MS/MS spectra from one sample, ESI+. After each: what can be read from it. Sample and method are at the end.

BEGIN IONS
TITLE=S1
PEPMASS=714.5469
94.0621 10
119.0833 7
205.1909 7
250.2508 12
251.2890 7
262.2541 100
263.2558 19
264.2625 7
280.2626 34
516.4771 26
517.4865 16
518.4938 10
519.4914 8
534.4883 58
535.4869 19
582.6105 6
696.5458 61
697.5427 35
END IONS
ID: Tentatively the lipid HexCer 34:2;O3 (C40H75NO9, [M+H]+). (p = 0.58). Retention 11.7 min.
Peaks:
  250.2508 C17H32N+
  262.2541 C18H32N+
  280.2626 C18H34NO+
  516.4771 C34H62NO2+ (loss of C6H14O7)
  518.4938 C34H64NO2+ (loss of C6H12O7)
  519.4914 C38H63+ (loss of C2H13NO9)
  534.4883 C34H64NO3+ (loss of C6H12O6)
  535.4869 C38H63O+ (loss of C2H13NO8)

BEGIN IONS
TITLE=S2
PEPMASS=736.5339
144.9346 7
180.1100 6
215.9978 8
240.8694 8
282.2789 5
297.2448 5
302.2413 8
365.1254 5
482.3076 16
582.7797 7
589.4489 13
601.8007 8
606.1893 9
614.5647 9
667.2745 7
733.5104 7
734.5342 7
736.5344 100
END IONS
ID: Best ion formula, uncertain: C40H75NNaO9+. This ion alone may not settle the call. Retention 11.7 min.

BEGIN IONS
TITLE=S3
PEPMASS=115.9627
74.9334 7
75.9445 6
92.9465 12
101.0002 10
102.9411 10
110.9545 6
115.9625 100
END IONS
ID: Likely inorganic or metal-containing ion. (p = 0.80). Retention 11.8 min.

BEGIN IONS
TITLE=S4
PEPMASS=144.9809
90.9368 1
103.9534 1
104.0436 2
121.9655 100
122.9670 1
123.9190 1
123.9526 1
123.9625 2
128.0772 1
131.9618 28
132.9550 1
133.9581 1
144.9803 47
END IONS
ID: Likely inorganic or metal-containing ion. (p = 0.80). Retention 11.9 min.

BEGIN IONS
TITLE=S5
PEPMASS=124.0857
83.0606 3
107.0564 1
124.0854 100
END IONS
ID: Ion formula C6H10N3+; adduct and structure open. Class: Diazines. This scan alone may not settle the call. (p = 0.92). Retention 12.0 min.
Peaks:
  83.0606 C4H7N2+ (loss of C2H3N)
  124.0854 precursor

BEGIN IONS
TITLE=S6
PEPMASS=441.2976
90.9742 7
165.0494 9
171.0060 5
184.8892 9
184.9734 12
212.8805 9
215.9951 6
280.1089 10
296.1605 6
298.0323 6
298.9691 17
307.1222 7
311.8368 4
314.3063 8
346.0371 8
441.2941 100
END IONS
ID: Ion formula C26H42NaO4+; adduct and structure open. This ion alone may not settle the call. Retention 12.1 min.

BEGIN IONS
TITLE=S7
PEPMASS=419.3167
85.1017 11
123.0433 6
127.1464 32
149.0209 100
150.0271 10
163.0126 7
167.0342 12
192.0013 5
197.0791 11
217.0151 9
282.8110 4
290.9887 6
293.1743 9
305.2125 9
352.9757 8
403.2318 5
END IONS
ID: Ion C26H43O4+, likely [M+H]+ of C26H42O4; structure open. Some main peaks are unassigned, so the spectrum may be mixed. Retention 12.2 min.

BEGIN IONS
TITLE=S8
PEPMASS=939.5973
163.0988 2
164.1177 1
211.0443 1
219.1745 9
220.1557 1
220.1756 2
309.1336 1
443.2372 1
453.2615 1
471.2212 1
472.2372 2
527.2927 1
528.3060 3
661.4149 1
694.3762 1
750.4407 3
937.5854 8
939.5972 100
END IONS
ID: Tentatively CC(C)(C)c1cc(CCC(=O)OCC(CO)(COC(=O)CCc2cc(C(C)(C)C)c(O)c(C(C)(C)C)c2)COC(=O)CCc2cc(C(C)(C)C)c(O)c(C(C)(C)C)c2)cc(C(C)(C)C)c1O (C56H84O10, [M+Na]+). This ion alone may not settle the call. (p = 0.63). Retention 12.3 min.
Peaks:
  211.0443 C6H11O8+
  219.1745 C15H23O+
  309.1336 C16H21O6+
  527.2927 C29H44NaO7+
  939.5972 precursor

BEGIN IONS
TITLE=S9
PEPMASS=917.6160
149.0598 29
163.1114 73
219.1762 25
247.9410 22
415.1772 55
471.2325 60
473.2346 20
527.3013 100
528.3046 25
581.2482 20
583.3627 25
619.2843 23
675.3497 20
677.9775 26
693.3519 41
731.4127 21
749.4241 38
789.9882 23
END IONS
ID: Tentatively CC(C)(C)c1cc(CCC(=O)OCC(CO)(COC(=O)CCc2cc(C(C)(C)C)c(O)c(C(C)(C)C)c2)COC(=O)CCc2cc(C(C)(C)C)c(O)c(C(C)(C)C)c2)cc(C(C)(C)C)c1O (C56H84O10, [M+H]+). This scan alone may not settle the call. (p = 0.63). Retention 12.3 min.
Peaks:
  149.0598 C9H9O2+
  163.1114 C11H15O+
  415.1772 C23H27O7+
  527.3013 C31H43O7+
  583.3627 C35H51O7+
  619.2843 C36H43O9+
  675.3497 C40H51O9+
  731.4127 C44H59O9+ (loss of C12H26O)
  749.4241 C44H61O10+ (loss of C12H24)
Chance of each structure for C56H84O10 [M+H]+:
  CC(C)(C)c1cc(CCC(=O)OCC(CO)(COC(=O)CCc2cc(C(C)(C)C)c(O)c(C(C)(C)C)c2)COC(=O)CCc2cc(C(C)(C)C)c(O)c(C(C)(C)C)c2)cc(C(C)(C)C)c1O (0.63)
  not listed (0.37)

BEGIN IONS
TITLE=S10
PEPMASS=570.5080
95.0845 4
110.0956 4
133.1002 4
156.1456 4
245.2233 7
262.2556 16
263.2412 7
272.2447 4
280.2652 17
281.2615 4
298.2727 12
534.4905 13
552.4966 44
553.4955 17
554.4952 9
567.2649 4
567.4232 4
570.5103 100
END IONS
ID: Tentatively the lipid Cer 34:1;O4 (C34H67NO5, [M+H]+). Retention 12.3 min.

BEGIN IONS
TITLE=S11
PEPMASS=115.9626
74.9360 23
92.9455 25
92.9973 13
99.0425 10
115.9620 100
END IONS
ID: Likely inorganic or metal-containing ion. This scan alone may not settle the call. (p = 0.74). Retention 12.4 min.

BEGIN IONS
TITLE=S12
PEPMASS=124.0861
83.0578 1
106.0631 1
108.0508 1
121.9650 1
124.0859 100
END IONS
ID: Best ion formula, uncertain: C6H10N3+. Retention 12.5 min.

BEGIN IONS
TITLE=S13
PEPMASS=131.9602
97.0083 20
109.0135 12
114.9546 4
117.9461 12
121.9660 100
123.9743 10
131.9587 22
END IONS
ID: Likely aluminium adduct ion: AlH2O5Na+. (p = 0.51). Retention 12.6 min.

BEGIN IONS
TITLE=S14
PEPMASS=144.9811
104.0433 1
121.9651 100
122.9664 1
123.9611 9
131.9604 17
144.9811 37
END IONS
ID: Likely inorganic or metal-containing ion. (p = 0.80). Retention 12.6 min.

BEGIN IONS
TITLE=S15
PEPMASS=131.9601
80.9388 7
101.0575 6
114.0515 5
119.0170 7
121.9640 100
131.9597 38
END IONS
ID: Likely inorganic or metal-containing ion. (p = 0.80). Retention 13.0 min.

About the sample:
Species: Citrus sinensis
Mass spectrometer: maXis 4G
Study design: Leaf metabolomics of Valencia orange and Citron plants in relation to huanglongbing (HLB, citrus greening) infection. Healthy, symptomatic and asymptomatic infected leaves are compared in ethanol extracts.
Extract: ethanol
Strain: Valencia orange
Material: leaf
Data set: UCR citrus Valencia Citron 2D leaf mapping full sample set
